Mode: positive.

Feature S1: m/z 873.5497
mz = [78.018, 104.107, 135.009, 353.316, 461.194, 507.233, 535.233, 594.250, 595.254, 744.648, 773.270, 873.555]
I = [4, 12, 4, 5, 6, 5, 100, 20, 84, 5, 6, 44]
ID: C54H73N4O6+; most likely C54H72N4O6 as [M+H]+. No structure assigned. It comes off at 9.9 min.
Candidates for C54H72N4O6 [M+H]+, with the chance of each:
  0.30 CCC1=C(C)c2cc3[nH]c(cc4nc(c5c6[nH]c(cc1n2)c(C)c6C(=O)C5C(=O)OC)C(CCC(=O)OCC=C(C)CCCC(C)CCCC(C)CCCC(C)C)C4C)c(C)c3C=O
  0.05 C=CC1=C(C)C2=NC1=CC1=NC(=CC3=C(C)C4=C(O)C(O)(C(=O)OC)C(=C5NC(=C2)CC5CCC(=O)OCC=C(C)CCCC(C)CCCC(C)CCCC(C)C)C4=N3)C(CC)=C1C
  0.65 none of these
Annotated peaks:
  873.555 = C54H73N4O6+ (precursor)
  595.254 = C34H35N4O6+
  594.250 = C34H34N4O6+•
  535.233 = C32H31N4O4+
  353.316 = C21H41N2O2+
  104.107 = C5H14NO+
  78.018 = CH4NO3+

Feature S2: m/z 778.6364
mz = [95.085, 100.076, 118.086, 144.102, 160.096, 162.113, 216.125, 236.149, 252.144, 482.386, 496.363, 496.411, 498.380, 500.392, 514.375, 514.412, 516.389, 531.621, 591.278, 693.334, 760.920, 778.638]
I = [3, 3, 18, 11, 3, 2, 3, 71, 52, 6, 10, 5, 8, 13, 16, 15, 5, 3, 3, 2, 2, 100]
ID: Small ions: 144.102 C7H14NO2+, 118.086 C5H12NO2+. No confident formula. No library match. It comes off at 9.8 min.

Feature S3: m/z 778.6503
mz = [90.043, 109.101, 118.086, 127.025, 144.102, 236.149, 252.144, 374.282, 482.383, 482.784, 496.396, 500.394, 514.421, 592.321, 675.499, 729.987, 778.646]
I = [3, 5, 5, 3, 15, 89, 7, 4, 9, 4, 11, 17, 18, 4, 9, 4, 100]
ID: Small ions: 144.102 C7H14NO2+, 118.086 C5H12NO2+, 109.101 C8H13+. No confident formula. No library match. It comes off at 10.4 min.

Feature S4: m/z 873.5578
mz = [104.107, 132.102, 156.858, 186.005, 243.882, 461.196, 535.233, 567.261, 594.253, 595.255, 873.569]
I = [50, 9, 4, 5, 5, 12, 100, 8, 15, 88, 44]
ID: Small ions: 132.102 C6H14NO2+, 104.107 C5H14NO+. No confident formula. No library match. It comes off at 9.8 min.

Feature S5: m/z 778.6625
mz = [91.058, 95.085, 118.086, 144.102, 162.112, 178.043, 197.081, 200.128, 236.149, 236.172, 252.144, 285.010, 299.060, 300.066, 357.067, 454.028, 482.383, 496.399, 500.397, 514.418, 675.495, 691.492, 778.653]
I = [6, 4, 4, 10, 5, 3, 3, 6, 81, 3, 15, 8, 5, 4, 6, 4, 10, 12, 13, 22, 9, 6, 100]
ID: Small ions: 144.102 C7H14NO2+, 118.086 C5H12NO2+, 95.085 C7H11+. No confident formula. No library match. It comes off at 10.3 min.

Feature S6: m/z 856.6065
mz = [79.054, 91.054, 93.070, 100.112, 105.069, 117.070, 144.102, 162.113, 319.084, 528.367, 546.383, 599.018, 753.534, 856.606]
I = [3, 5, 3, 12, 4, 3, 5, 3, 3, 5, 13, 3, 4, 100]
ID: Best ion formula, uncertain: C54H82NO7+. It comes off at 10.0 min.
Annotated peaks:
  856.606 = C54H82NO7+ (precursor)
  753.534 = C49H71NO5+•
  546.383 = C40H50O+•
  528.367 = C32H50NO5+
  319.084 = C19H13NO4+•
  162.113 = C7H16NO3+
  144.102 = C7H14NO2+
  117.070 = C9H9+
  105.069 = C8H9+
  100.112 = C6H14N+
  93.070 = C7H9+
  91.054 = C7H7+
  79.054 = C6H7+

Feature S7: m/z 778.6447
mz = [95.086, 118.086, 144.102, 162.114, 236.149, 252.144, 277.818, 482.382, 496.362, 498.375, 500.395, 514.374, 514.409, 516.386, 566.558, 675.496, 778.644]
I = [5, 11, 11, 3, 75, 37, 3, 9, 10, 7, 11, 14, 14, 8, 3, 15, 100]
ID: Small ions: 118.086 C5H12NO2+, 95.086 C7H11+. No confident formula. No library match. It comes off at 9.9 min.

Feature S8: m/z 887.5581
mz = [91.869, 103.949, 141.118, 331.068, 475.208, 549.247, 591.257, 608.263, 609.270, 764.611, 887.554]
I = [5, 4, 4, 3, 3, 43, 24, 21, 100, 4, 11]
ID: Best ion formula, uncertain: C55H73N4O6+. What was isolated is the M+2 isotope of that ion. It comes off at 10.3 min.

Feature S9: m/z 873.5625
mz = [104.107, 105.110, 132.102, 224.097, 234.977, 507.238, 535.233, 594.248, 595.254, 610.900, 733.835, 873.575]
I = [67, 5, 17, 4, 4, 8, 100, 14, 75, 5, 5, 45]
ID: Small ions: 132.102 C6H14NO2+, 104.107 C5H14NO+. No confident formula. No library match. It comes off at 9.8 min.

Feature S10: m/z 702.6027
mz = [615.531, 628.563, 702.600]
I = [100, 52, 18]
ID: Candidate ion formulas, none certain: C44H80NO5+ (score 0.69, explains 82%). Assuming C44H80NO5+: assigned ions: 628.563 C41H74NO3+, 615.531 C40H71O4+. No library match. It comes off at 10.2 min.

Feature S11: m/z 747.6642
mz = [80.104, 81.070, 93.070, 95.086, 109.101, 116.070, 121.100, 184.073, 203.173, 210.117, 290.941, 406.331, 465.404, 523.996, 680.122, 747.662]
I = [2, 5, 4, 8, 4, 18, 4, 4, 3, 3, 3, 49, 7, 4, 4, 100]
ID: Small ions: 121.100 C9H13+, 116.070 C5H10NO2+, 109.101 C8H13+, 95.086 C7H11+, 93.070 C7H9+, 81.070 C6H9+. No confident formula. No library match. It comes off at 9.8 min.

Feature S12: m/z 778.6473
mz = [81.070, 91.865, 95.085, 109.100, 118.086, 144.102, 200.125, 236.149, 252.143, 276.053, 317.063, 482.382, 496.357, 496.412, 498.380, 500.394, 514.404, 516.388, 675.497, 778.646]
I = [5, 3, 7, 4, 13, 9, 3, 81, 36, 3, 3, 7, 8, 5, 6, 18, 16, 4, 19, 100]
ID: Small ions: 118.086 C5H12NO2+, 109.100 C8H13+, 95.085 C7H11+, 81.070 C6H9+. No confident formula. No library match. It comes off at 9.9 min.

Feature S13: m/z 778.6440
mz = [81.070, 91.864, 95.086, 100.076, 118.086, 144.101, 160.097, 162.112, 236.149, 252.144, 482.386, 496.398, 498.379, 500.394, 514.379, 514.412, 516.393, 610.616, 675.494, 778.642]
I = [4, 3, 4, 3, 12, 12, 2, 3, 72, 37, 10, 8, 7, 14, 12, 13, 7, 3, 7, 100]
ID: Small ions: 118.086 C5H12NO2+, 95.086 C7H11+, 81.070 C6H9+. No confident formula. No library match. It comes off at 9.9 min.

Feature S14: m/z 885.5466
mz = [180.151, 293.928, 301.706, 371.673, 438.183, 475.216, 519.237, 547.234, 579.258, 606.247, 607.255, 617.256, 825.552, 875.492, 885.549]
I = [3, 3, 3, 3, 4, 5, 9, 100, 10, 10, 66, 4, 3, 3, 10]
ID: Tentatively Pheophytin-b, C=Cc1c(C)c2cc3nc(c4c5[nH]c(cc6nc(cc1[nH]2)C(C=O)=C6CC)c(C)c5C(=O)C4C(=O)OC)C(CCC(=O)OCC=C(C)CCCC(C)CCCC(C)CCCC(C)C)C3C or a related isomer (C55H72N4O6, [M+H]+). It comes off at 10.5 min.
Candidates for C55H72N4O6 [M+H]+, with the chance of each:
  0.65 Pheophytin-b, C=Cc1c(C)c2cc3nc(c4c5[nH]c(cc6nc(cc1[nH]2)C(C=O)=C6CC)c(C)c5C(=O)C4C(=O)OC)C(CCC(=O)OCC=C(C)CCCC(C)CCCC(C)CCCC(C)C)C3C
  0.35 none of these
Annotated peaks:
  885.549 = C55H73N4O6+ (precursor)
  607.255 = C35H35N4O6+
  606.247 = C35H34N4O6+•
  579.258 = C34H35N4O5+
  547.234 = C33H31N4O4+
  519.237 = C32H31N4O3+
  475.216 = C35H27N2+

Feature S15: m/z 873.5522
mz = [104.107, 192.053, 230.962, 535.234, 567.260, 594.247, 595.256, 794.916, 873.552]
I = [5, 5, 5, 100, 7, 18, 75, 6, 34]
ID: C54H73N4O6+; most likely C54H72N4O6 as [M+H]+. No structure assigned. It comes off at 10.0 min.
Candidates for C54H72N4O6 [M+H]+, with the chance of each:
  0.30 CCC1=C(C)c2cc3[nH]c(cc4nc(c5c6[nH]c(cc1n2)c(C)c6C(=O)C5C(=O)OC)C(CCC(=O)OCC=C(C)CCCC(C)CCCC(C)CCCC(C)C)C4C)c(C)c3C=O
  0.05 C=CC1=C(C)C2=NC1=CC1=NC(=CC3=C(C)C4=C(O)C(O)(C(=O)OC)C(=C5NC(=C2)CC5CCC(=O)OCC=C(C)CCCC(C)CCCC(C)CCCC(C)C)C4=N3)C(CC)=C1C
  0.65 none of these
Annotated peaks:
  873.552 = C54H73N4O6+ (precursor)
  595.256 = C34H35N4O6+
  594.247 = C34H34N4O6+•
  567.260 = C33H35N4O5+
  535.234 = C32H31N4O4+
  104.107 = C5H14NO+

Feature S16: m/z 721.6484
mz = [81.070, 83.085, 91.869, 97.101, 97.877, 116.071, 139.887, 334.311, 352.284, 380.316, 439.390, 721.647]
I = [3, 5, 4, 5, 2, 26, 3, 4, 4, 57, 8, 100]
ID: Small ions: 116.071 C5H10NO2+, 97.101 C7H13+, 83.085 C6H11+. No confident formula. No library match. It comes off at 9.8 min.

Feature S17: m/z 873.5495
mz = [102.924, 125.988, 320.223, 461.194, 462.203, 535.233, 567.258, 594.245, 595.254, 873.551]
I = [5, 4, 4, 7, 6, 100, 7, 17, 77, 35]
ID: C54H73N4O6+; most likely C54H72N4O6 as [M+H]+. No structure assigned. Class: Tetrapyrroles and derivatives. It comes off at 10.0 min.
Candidates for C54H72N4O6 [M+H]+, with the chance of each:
  0.30 CCC1=C(C)c2cc3[nH]c(cc4nc(c5c6[nH]c(cc1n2)c(C)c6C(=O)C5C(=O)OC)C(CCC(=O)OCC=C(C)CCCC(C)CCCC(C)CCCC(C)C)C4C)c(C)c3C=O
  0.05 C=CC1=C(C)C2=NC1=CC1=NC(=CC3=C(C)C4=C(O)C(O)(C(=O)OC)C(=C5NC(=C2)CC5CCC(=O)OCC=C(C)CCCC(C)CCCC(C)CCCC(C)C)C4=N3)C(CC)=C1C
  0.65 none of these
Annotated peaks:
  873.551 = C54H73N4O6+ (precursor)
  595.254 = C34H35N4O6+
  594.245 = C34H34N4O6+•
  567.258 = C33H35N4O5+
  535.233 = C32H31N4O4+
  462.203 = C26H28N3O5+
  320.223 = C19H30NO3+

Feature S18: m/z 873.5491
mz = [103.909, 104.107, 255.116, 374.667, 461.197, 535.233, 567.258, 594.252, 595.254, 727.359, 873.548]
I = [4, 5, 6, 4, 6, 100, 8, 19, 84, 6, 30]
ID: C54H73N4O6+; most likely C54H72N4O6 as [M+H]+. No structure assigned. It comes off at 10.0 min.
Candidates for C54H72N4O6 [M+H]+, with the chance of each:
  0.30 CCC1=C(C)c2cc3[nH]c(cc4nc(c5c6[nH]c(cc1n2)c(C)c6C(=O)C5C(=O)OC)C(CCC(=O)OCC=C(C)CCCC(C)CCCC(C)CCCC(C)C)C4C)c(C)c3C=O
  0.05 C=CC1=C(C)C2=NC1=CC1=NC(=CC3=C(C)C4=C(O)C(O)(C(=O)OC)C(=C5NC(=C2)CC5CCC(=O)OCC=C(C)CCCC(C)CCCC(C)CCCC(C)C)C4=N3)C(CC)=C1C
  0.65 none of these
Annotated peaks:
  873.548 = C54H73N4O6+ (precursor)
  595.254 = C34H35N4O6+
  567.258 = C33H35N4O5+
  535.233 = C32H31N4O4+
  255.116 = C20H15+
  104.107 = C5H14NO+

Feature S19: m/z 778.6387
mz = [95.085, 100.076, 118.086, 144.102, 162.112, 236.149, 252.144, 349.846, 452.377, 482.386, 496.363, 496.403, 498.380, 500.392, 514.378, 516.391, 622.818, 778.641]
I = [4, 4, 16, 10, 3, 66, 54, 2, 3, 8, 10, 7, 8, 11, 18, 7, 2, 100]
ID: Small ions: 118.086 C5H12NO2+, 100.076 C5H10NO+, 95.085 C7H11+. No confident formula. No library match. It comes off at 9.8 min.

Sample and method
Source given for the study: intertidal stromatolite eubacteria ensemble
Instrument: Q Exactive
Study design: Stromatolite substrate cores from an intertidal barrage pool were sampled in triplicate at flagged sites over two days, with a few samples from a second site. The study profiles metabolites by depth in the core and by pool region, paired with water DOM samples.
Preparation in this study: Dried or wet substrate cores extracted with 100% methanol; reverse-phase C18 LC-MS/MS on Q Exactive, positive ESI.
Sample metadata: material: stromatolite substrate core; core depth: top; method: C18 reverse phase, positive ESI, Q Exactive; extract: methanol (100%)
Data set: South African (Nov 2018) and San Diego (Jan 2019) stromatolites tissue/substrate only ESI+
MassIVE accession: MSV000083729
